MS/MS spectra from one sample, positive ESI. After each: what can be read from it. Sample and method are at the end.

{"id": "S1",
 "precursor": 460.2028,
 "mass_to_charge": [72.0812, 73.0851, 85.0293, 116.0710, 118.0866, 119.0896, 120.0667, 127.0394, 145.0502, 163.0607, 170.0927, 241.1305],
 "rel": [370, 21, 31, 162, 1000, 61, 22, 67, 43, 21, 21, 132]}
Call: By mass alone: 127.0394 C6H7O3+, 118.0866 C5H12NO2+, 116.0710 C5H10NO2+, 72.0812 C4H10N+. Retention 17 s.

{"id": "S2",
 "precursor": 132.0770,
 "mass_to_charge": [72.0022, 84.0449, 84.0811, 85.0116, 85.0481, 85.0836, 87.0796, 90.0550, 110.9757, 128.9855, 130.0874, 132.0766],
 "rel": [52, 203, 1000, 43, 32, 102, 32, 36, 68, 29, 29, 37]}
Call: The ion is C4H10N3O2+. This scan alone may not settle the call. Some main peaks are unassigned, so the spectrum may be mixed. Retention 19 s.

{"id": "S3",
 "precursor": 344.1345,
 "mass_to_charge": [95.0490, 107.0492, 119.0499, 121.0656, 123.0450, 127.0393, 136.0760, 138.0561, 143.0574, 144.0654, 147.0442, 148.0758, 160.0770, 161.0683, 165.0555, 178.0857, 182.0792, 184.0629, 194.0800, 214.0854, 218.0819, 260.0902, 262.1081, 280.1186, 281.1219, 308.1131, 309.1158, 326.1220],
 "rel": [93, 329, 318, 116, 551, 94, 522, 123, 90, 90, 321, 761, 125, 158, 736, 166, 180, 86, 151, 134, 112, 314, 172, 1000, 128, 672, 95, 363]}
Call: Likely N-Fructosyl tyrosine, O=C(O)C(Cc1ccc(O)cc1)NCC1(O)OC(CO)C(O)C1O or a close isomer (C15H21NO8, [M+H]+). Likely class: Carboxylic acids and derivatives. Retention 26 s.
Peaks:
  95.0490 C6H7O+
  107.0492 C7H7O+
  119.0499 C8H7O+
  121.0656 C8H9O+
  123.0450 C7H7O2+
  127.0393 C6H7O3+
  136.0760 C8H10NO+
  138.0561 C7H8NO2+
  144.0654 C6H10NO3+
  147.0442 C9H7O2+ (C6H15NO6 lost)
  148.0758 C9H10NO+ (C6H12O7 lost)
  160.0770 C10H10NO+ (C5H12O7 lost)
  165.0555 C9H9O3+ (C6H13NO5 lost)
  218.0819 C12H12NO3+ (C3H10O5 lost)
  260.0902 C11H16O7+•
  262.1081 C14H16NO4+ (CH6O4 lost)
  280.1186 C14H18NO5+ (CH2O2 + H2O lost)
  308.1131 C15H18NO6+ (2 H2O lost)
Chance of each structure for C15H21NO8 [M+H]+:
  0.16 N-(1-deoxy-fructopyranos-1-yl)-tyrosine betaine, O=C(O)C(Cc1ccc(O)cc1)NCC1(O)OCC(O)C(O)C1O
  0.16 N-Fructosyl tyrosine, O=C(O)C(Cc1ccc(O)cc1)NCC1(O)OC(CO)C(O)C1O
  0.04 O=C(O)C(Cc1ccc(O)cc1)NCC(=O)C(O)C(O)C(O)CO
  0.64 not listed

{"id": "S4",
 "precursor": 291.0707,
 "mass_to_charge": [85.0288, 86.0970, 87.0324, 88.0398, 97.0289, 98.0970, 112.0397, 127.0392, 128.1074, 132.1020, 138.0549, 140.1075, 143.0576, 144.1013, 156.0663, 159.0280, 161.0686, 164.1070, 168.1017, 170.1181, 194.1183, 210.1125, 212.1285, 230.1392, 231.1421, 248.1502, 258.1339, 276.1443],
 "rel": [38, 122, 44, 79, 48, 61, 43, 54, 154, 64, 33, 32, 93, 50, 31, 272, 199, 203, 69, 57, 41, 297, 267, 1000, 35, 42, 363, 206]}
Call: The ion is C10H12N4NaO5+. Some main peaks are unassigned, so the spectrum may be mixed. Retention 27 s.

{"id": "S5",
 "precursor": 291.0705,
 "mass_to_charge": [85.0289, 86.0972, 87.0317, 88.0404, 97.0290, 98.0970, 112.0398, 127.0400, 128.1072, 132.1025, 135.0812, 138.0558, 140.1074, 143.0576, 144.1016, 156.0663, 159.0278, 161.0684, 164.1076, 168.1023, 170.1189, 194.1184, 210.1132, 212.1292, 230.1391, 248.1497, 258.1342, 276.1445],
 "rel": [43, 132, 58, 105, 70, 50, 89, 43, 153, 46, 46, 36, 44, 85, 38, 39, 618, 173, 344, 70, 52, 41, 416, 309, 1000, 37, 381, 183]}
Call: The ion is C10H12N4NaO5+. Some main peaks are unassigned, so the spectrum may be mixed. Retention 30 s.

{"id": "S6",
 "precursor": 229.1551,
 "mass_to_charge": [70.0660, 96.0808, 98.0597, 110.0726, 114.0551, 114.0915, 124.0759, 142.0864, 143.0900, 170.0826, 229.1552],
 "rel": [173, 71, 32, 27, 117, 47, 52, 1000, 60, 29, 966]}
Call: [M]+ of C11H21N2O3; best candidate, uncertain: Tmap, CC(C(=O)N1CCCC1C(=O)[O-])[N+](C)(C)C. Retention 31 s.
Peaks:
  70.0660 C4H8N+ (C7H13NO3 lost)
  96.0808 C6H10N+ (C5H11NO3 lost)
  114.0551 C5H8NO2+ (C6H13NO lost)
  114.0915 C6H12NO+ (C5H9NO2 lost)
  124.0759 C7H10NO+ (C4H11NO2 lost)
  142.0864 C7H12NO2+ (C4H9NO lost)
  229.1552 precursor
Chance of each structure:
  0.69 Tmap, CC(C(=O)N1CCCC1C(=O)[O-])[N+](C)(C)C as [M]+
  0.03 C[N+](C)(C)CCC(=O)N1CCCC1C(=O)O as [M]+ (in silico)
  0.28 not listed

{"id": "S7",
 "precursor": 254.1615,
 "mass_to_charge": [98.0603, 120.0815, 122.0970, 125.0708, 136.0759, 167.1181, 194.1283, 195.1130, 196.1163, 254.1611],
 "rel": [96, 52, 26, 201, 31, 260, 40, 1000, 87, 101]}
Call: Tentatively Verpacamide A, NC(N)=NCCCC1NC(=O)C2CCCN2C1=O or a related isomer (C11H19N5O2, [M+H]+). Retention 38 s.
Peaks:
  98.0603 C5H8NO+ (C6H12N4O lost)
  120.0815 C8H10N+ (C3H10N4O2 lost)
  125.0708 C6H9N2O+ (C5H11N3O lost)
  167.1181 C9H15N2O+ (C2H5N3O lost)
  195.1130 C10H15N2O2+ (CH5N3 lost)
  254.1611 precursor
Chance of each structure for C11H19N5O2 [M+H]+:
  0.70 Verpacamide A, NC(N)=NCCCC1NC(=O)C2CCCN2C1=O
  0.30 not listed

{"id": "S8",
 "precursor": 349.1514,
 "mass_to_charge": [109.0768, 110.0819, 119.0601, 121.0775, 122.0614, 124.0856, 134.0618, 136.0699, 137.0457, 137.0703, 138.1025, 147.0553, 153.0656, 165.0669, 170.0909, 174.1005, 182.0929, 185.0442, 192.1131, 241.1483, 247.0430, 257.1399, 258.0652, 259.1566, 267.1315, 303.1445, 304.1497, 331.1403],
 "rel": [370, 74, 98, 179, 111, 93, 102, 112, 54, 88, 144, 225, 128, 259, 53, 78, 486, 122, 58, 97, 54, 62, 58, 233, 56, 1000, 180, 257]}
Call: C16H21N4O5+; most likely C16H20N4O5 as [M+H]+. No structure assigned. Retention 62 s.
Peaks:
  109.0768 C6H9N2+
  119.0601 C7H7N2+
  138.1025 C7H12N3+
  147.0553 C8H7N2O+
  153.0656 C7H9N2O2+ (C9H12N2O3 lost)
  165.0669 C8H9N2O2+ (C8H12N2O3 lost)
  182.0929 C8H12N3O2+ (C8H9NO3 lost)
  185.0442 C8H9O5+ (C8H12N4 lost)
  192.1131 C10H14N3O+ (C6H7NO4 lost)
  259.1566 C14H19N4O+ (C2H2O4 lost)
  331.1403 C16H19N4O4+ (H2O lost)

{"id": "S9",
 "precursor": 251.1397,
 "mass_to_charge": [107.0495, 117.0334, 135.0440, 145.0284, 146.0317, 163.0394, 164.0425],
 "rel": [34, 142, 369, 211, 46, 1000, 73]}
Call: [M+H]+ of C13H18N2O3, probably Caffeoyl putrescin, NCCCCNC(=O)C=Cc1ccc(O)c(O)c1. Likely class: Cinnamic acids and derivatives. Retention 103 s.
Peaks:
  117.0334 C8H5O+ (C5H14N2O2 lost)
  135.0440 C8H7O2+ (C5H12N2O lost)
  163.0394 C9H7O3+ caffeoyl acylium
Chance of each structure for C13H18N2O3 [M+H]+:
  0.88 Caffeoyl putrescin, NCCCCNC(=O)C=Cc1ccc(O)c(O)c1
  0.12 not listed

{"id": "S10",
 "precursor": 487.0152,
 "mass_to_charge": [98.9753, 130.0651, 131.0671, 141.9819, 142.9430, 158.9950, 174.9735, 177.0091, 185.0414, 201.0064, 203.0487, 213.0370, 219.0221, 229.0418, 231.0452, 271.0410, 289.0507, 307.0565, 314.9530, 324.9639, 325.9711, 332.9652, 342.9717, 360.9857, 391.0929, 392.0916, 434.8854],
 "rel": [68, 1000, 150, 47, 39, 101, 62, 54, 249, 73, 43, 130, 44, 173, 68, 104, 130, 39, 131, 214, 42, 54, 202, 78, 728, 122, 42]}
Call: Losses from the precursor: C6H10O5 to 324.9639. By mass alone: 130.0651 C9H8N+. Retention 109 s.

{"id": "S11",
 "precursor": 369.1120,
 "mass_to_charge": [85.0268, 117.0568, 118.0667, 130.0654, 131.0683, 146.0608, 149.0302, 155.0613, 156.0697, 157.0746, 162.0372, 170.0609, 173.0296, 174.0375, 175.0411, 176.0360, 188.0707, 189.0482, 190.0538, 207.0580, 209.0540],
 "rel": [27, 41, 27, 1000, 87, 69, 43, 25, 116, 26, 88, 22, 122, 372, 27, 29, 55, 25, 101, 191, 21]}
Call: [M+H]+ of C16H20N2O6S, probably 3-Indolylmethyldesulfoglucosinolate, OCC1OC(SC(Cc2c[nH]c3ccccc23)=NO)C(O)C(O)C1O. Retention 111 s.
Peaks:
  130.0654 C9H8N+ indolylmethyl (quinolinium)
  146.0608 C9H8NO+
  162.0372 C9H8NS+
  173.0296 C10H7NS+•
  174.0375 C10H8NS+ (C6H13NO6 lost)
  188.0707 C11H10NO2+ (C5H11NO4S lost)
  190.0538 C7H12NO3S+ (C9H9NO3 lost)
Chance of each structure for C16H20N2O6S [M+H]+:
  0.74 3-Indolylmethyldesulfoglucosinolate, OCC1OC(SC(Cc2c[nH]c3ccccc23)=NO)C(O)C(O)C1O
  0.26 not listed

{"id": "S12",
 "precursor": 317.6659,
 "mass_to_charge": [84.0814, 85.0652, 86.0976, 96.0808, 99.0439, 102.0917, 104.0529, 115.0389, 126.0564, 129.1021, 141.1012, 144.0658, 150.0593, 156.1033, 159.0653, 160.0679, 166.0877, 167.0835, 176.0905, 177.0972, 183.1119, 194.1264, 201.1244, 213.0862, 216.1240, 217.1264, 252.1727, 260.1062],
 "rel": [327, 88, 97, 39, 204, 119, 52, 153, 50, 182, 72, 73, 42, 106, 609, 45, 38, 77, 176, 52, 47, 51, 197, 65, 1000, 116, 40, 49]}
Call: By mass alone: 115.0389 C5H7O3+, 102.0917 C5H12NO+, 85.0652 C5H9O+, 84.0814 C5H10N+. Retention 183 s.

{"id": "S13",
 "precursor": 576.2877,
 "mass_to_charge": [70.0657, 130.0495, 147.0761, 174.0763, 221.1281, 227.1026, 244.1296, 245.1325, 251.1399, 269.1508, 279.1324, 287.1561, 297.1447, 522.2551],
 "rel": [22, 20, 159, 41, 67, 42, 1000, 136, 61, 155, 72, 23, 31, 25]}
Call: Ion formula probably C24H42N5O11+. Retention 185 s.
Peaks:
  147.0761 C5H11N2O3+
  174.0763 C7H12NO4+
  227.1026 C10H15N2O4+
  244.1296 C10H18N3O4+
  251.1399 C13H19N2O3+
  269.1508 C13H21N2O4+

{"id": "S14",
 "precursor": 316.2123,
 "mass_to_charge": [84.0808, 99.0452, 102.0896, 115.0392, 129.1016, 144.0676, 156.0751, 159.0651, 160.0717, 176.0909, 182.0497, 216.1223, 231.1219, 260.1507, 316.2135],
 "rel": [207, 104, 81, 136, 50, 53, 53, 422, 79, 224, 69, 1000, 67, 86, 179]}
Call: The ion is C16H30NO5+. This scan alone may not settle the call. Retention 185 s.

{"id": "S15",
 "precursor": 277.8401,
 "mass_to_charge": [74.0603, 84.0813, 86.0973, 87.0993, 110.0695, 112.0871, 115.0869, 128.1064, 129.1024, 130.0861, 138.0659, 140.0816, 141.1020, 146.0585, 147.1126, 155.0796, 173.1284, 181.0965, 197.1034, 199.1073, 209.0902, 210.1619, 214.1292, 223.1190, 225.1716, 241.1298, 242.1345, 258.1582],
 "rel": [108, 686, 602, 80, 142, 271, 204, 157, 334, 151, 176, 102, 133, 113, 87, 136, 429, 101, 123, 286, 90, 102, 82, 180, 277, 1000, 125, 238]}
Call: By mass alone: 74.0603 C3H8NO+. Retention 192 s.

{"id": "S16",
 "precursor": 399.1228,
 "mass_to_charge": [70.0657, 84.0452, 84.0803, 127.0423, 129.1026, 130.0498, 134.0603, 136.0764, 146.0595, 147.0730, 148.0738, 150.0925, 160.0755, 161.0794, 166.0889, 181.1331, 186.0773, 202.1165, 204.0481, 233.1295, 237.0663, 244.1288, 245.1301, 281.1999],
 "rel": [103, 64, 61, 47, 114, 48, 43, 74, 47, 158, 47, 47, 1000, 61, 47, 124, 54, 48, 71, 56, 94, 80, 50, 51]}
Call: C17H23N2O7S+; most likely C17H22N2O7S as [M+H]+. No structure assigned. This scan alone may not settle the call. Retention 198 s.
Peaks:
  70.0657 C4H8N+
  84.0452 C4H6NO+
  84.0803 C5H10N+
  129.1026 C6H13N2O+
  130.0498 C5H8NO3+
  134.0603 C8H8NO+
  136.0764 C8H10NO+
  146.0595 C9H8NO+
  150.0925 C9H12NO+
  160.0755 C10H10NO+
  181.1331 C10H17N2O+
  186.0773 C8H12NO4+
  204.0481 C11H10NOS+ (C6H13NO6 lost)
  233.1295 C13H17N2O2+ (C4H6O5S lost)
  237.0663 C14H9N2O2+ (C3H14O5S lost)
  245.1301 C14H17N2O2+ (C3H6O5S lost)
Chance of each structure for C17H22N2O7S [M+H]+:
  0.44 COc1cccc2[nH]cc(CC(=NO)SC3OC(CO)C(O)C(O)C3O)c12
  0.56 not listed

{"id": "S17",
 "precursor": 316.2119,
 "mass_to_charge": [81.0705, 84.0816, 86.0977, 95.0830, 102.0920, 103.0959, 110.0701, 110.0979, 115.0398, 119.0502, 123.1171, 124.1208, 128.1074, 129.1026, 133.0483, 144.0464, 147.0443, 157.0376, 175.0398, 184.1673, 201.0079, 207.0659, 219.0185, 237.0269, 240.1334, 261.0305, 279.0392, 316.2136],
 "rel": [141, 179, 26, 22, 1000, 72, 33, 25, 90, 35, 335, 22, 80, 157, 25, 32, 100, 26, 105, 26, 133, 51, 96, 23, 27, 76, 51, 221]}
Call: C16H30NO5+; most likely C16H29NO5 as [M+H]+. No structure assigned. Retention 201 s.
Peaks:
  81.0705 C6H9+
  84.0816 C5H10N+
  102.0920 C5H12NO+
  115.0398 C5H7O3+
  123.1171 C9H15+ (C7H15NO5 lost)
  128.1074 C7H14NO+ (C9H16O4 lost)
  147.0443 C9H7O2+ (C7H23NO3 lost)
  316.2136 precursor
Chance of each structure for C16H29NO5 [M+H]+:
  0.10 COC(=O)CCC(=O)OCCN1C(C)(C)CC(O)CC1(C)C
  0.04 CC1(C)CC(OC(=O)CCCC(=O)O)CC(C)(C)N1CCO (in silico)
  0.04 COC(=O)CCC(=O)OC1CC(C)(C)N(CCO)C(C)(C)C1 (in silico)
  0.82 not listed

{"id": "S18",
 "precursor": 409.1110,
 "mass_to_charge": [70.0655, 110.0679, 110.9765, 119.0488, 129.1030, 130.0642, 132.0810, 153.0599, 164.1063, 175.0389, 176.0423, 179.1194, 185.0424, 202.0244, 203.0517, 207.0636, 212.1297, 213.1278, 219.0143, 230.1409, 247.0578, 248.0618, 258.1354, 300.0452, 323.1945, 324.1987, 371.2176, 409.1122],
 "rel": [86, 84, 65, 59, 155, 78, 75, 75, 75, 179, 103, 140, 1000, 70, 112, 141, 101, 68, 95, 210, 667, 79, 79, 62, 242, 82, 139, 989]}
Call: Losses from the precursor: C6H10O5 to 247.0578. By mass alone: 132.0810 C9H10N+, 129.1030 C6H13N2O+, 70.0655 C4H8N+. Tentative formulas, best first: C15H17N6O8+ 0.11. Retention 210 s.

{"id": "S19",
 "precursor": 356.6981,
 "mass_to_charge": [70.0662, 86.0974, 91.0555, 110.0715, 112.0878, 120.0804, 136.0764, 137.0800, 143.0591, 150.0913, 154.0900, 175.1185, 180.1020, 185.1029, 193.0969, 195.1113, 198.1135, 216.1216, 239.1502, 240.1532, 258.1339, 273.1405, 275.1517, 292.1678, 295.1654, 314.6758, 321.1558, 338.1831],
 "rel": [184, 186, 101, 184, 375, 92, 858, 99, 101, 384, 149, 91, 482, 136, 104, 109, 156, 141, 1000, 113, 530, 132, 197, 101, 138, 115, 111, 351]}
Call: By mass alone: 136.0764 C8H10NO+, 110.0715 C5H8N3+. Retention 213 s.

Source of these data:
Source given for the study: food metagenome
MS platform: maXis
Preparation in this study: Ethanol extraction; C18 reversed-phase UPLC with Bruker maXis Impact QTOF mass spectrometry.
Sample: extract: ethanol; material: food; method: C18 RP-UPLC, Bruker maXis Impact QTOF
Data set: ONR - Human Diet - QTOF
Repository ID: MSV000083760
